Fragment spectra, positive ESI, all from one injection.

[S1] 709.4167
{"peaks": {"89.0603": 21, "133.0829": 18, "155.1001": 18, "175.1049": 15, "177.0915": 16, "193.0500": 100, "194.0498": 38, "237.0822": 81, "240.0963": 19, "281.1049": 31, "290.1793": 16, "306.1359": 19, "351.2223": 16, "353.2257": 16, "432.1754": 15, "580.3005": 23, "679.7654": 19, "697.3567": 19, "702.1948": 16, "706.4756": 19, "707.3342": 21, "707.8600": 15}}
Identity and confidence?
Low-mass fragments fit 89.0603 C4H9O2+. Commonly read as 89.0603 (polyethylene glycol unit), though other structures fit. Eluted at 4.1 min.

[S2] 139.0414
{"peaks": {"95.0491": [25, "C6H7O+ (loss of CO2)"], "121.0249": 15, "139.0405": [100, "C7H7O3+ (precursor)"]}}
Which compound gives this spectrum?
C7H7O3+; most likely C7H6O3 as [M+H]+. No structure assigned. Eluted at 1.7 min.
Chance of each structure for C7H6O3 [M+H]+: 3-hydroxybenzoic acid, O=C(O)c1cccc(O)c1 0.08 | 4-Hydroxybenzoic acid, O=C(O)c1ccc(O)cc1 0.04 | not listed 0.88

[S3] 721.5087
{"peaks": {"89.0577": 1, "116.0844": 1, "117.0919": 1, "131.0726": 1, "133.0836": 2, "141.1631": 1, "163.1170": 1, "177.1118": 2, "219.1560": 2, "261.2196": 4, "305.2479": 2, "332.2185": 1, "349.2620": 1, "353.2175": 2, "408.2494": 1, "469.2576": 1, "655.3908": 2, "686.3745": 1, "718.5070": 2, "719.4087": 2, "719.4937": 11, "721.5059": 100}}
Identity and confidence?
Low-mass fragments fit 141.1631 C10H21+, 89.0577 C4H9O2+. Eluted at 6.6 min.

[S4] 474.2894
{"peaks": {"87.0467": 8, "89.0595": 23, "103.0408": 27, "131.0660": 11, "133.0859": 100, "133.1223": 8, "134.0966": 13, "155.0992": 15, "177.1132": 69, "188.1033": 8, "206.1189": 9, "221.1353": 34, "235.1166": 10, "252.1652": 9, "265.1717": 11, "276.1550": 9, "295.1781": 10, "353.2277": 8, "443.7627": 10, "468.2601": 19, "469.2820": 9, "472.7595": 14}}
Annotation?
Low-mass fragments fit 133.1223 C7H17O2+, 89.0595 C4H9O2+. Commonly read as 89.0595 (polyethylene glycol unit), though other structures fit. Eluted at 3.4 min.

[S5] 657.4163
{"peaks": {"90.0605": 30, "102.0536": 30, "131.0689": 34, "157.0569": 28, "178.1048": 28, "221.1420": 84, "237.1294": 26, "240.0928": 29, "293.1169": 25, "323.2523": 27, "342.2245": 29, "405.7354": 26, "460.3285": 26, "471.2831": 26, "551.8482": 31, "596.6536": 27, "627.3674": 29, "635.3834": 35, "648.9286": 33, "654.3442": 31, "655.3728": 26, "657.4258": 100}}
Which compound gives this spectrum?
Low-mass fragments fit 102.0536 C4H8NO2+. Eluted at 3.6 min.

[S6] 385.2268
{"peaks": {"89.0630": 7, "124.9911": [9, "C2H5O4S+"], "133.0843": [6, "C6H13O3+"], "151.0728": 6, "151.0997": 35, "163.0623": 5, "171.1161": [7, "C13H15+"], "199.1112": [5, "C14H15O+"], "215.1842": [6, "C13H27S+"], "231.0511": [5, "C6H15O7S+"], "269.1277": 6, "305.2664": [100, "C17H37O4+ (loss of SO3)"], "306.2282": 5, "306.2729": 38, "325.2231": [5, "C15H33O7+ (loss of C2H4S)"], "329.2031": 6, "342.2168": 6, "343.2202": 13, "344.1884": 5, "351.2988": 5, "383.2002": 7, "385.2282": [5, "C17H37O7S+ (precursor)"]}}
What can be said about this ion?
[M+H]+ of C17H36O7S; a weak lead is 2-[2-(2-undecoxyethoxy)ethoxy]ethyl hydrogen sulfate, CCCCCCCCCCCOCCOCCOCCOS(=O)(=O)O or something close to it. Likely class: Organic sulfuric acids and derivatives. This scan alone may not settle the call. Eluted at 5.7 min.
Chance of each structure for C17H36O7S [M+H]+: 2-[2-(2-undecoxyethoxy)ethoxy]ethyl hydrogen sulfate, CCCCCCCCCCCOCCOCCOCCOS(=O)(=O)O 0.50 | not listed 0.50

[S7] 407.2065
{"peaks": {"133.0878": 2, "133.9681": 3, "157.0984": 2, "206.0685": 3, "212.2402": 10, "213.2435": 4, "255.2502": 5, "281.0995": 2, "325.2603": 4, "327.2132": 3, "327.2510": [100, "C17H36NaO4+ (loss of SO3)"], "328.2526": 21, "329.2575": 3, "331.2085": 4, "362.3260": 14, "363.3477": 5, "363.6892": 3, "364.3231": 5, "387.2444": 2, "388.3163": 3, "405.3292": 12, "407.2017": 10}}
What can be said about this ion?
[M+Na]+ of C17H36O7S; a weak lead is 2-[2-(2-undecoxyethoxy)ethoxy]ethyl hydrogen sulfate, CCCCCCCCCCCOCCOCCOCCOS(=O)(=O)O or something close to it. This ion alone may not settle the call. Eluted at 5.7 min.

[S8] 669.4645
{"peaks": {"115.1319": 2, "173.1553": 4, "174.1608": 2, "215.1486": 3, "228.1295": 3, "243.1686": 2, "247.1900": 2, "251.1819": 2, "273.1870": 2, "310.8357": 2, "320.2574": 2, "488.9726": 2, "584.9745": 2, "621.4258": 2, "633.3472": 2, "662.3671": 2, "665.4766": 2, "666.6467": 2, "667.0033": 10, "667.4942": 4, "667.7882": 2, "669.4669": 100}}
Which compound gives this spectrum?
Low-mass fragments fit 174.1608 C8H20N3O+, 173.1553 C10H21O2+. Eluted at 9.2 min.

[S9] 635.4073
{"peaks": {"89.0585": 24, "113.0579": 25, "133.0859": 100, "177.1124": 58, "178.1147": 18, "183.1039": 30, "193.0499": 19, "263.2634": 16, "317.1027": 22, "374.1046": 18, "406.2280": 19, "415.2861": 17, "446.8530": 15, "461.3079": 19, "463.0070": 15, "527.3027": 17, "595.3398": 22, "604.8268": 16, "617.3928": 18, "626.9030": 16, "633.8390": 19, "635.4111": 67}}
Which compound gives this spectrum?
Mass differences fit H2O to 617.3928. Low-mass fragments fit 89.0585 C4H9O2+. Commonly read as 89.0585 (polyethylene glycol unit), though other structures fit. Eluted at 3.6 min.

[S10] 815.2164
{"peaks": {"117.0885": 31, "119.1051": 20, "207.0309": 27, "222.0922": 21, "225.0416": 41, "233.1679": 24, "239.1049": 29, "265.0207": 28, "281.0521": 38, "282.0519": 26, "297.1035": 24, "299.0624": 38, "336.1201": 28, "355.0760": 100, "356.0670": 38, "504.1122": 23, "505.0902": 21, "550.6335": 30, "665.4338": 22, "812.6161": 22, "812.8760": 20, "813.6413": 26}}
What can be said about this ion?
Low-mass fragments fit 119.1051 C6H15O2+. Eluted at 9.6 min.

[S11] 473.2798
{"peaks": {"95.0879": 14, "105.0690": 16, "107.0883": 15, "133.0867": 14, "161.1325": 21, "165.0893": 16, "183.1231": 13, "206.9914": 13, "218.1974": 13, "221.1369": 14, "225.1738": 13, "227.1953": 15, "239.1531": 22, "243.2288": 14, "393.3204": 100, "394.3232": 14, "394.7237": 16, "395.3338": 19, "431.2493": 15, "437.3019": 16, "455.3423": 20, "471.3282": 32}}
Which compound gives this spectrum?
Mass differences fit HCl to 437.3019. Eluted at 5.9 min.

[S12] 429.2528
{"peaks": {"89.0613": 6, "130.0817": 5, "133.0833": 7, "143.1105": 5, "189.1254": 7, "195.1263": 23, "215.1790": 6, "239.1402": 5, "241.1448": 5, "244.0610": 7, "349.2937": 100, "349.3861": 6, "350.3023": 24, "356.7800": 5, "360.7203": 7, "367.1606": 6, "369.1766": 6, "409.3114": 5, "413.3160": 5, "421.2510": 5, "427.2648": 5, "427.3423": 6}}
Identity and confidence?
Mass differences fit SO3 to 349.2937. Low-mass fragments fit 89.0613 C4H9O2+. Eluted at 5.8 min.

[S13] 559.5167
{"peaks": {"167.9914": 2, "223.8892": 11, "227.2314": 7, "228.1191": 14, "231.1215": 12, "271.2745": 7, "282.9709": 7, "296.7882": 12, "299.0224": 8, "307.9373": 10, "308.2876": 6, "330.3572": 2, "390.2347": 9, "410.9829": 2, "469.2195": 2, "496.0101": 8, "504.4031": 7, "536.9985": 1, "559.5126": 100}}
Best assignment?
Ion formula probably C34H68N2NaO2+. This ion alone may not settle the call. Eluted at 9.0 min.

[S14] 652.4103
{"peaks": {"89.0607": [5, "C4H9O2+"], "133.0875": [11, "C6H13O3+"], "135.1007": [2, "C6H15O3+"], "169.1036": 2, "177.1141": 7, "221.1369": [3, "C10H21O5+"], "305.1573": [2, "C14H25O7+"], "321.0986": 2, "335.0836": 2, "335.1652": [2, "C22H23O3+"], "397.2291": 2, "450.9677": 2, "538.9461": 2, "593.0860": 2, "605.3453": 2, "633.3870": 3, "635.3832": [20, "C28H59O15+ (loss of NH3)"], "636.3837": 5, "637.4088": 3, "649.3080": 2, "650.3954": 24, "652.4113": [100, "C28H62NO15+ (precursor)"]}}
What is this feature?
Ion formula probably C28H62NO15+. Eluted at 3.0 min.

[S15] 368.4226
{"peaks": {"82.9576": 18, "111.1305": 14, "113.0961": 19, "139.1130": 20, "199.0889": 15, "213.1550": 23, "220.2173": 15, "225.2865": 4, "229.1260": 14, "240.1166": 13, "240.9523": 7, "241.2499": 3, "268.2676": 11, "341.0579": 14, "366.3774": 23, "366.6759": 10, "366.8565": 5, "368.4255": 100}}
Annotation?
Ion formula probably C25H54N+. This scan alone may not settle the call. Much of the strong signal is not assigned to this ion. Eluted at 8.9 min.

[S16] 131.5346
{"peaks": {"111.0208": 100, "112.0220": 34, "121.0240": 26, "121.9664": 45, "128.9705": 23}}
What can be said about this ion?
Reads as inorganic or metal-containing ion. This scan alone may not settle the call. Eluted at 9.7 min.

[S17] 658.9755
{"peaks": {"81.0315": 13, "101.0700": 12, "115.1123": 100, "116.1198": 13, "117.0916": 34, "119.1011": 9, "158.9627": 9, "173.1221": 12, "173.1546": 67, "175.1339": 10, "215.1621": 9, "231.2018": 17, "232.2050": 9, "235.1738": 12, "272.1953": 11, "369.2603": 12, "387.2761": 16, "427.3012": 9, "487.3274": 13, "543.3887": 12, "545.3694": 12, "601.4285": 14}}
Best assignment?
Low-mass fragments fit 116.1198 C5H14N3+, 101.0700 C4H9N2O+. Eluted at 9.3 min.

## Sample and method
Organism or sample type: Homo sapiens
Instrument: maXis
Preparation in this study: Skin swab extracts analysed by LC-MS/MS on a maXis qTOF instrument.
Material: skin swab extract
Study: skin swabs
Repository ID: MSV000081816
